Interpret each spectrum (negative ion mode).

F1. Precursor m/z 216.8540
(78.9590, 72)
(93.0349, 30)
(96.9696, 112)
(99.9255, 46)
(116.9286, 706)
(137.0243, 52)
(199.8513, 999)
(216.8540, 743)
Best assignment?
Likely inorganic or metal-containing ion. It comes off at 648 s. Collision energy 40.

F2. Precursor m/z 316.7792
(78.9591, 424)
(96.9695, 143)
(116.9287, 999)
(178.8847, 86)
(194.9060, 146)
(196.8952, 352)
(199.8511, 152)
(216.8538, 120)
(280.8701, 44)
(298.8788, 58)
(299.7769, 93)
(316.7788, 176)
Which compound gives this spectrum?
Likely inorganic or metal-containing ion. The spectrum may be mixed. It comes off at 647 s. Collision energy 40.

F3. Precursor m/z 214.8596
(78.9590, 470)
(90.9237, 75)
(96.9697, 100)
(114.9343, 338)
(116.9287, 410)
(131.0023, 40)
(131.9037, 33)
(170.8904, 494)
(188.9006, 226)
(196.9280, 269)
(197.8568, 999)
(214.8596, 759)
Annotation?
Likely inorganic or metal-containing ion. It comes off at 648 s. Collision energy 40.

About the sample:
Acquired on: Thermo Q Exactive HF-X Orbitrap
Preparation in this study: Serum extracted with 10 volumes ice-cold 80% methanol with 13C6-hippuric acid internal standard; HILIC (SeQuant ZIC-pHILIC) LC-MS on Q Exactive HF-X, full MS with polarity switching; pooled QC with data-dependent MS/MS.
Run type: pooled QC
Method: negative ion data-dependent MS/MS
This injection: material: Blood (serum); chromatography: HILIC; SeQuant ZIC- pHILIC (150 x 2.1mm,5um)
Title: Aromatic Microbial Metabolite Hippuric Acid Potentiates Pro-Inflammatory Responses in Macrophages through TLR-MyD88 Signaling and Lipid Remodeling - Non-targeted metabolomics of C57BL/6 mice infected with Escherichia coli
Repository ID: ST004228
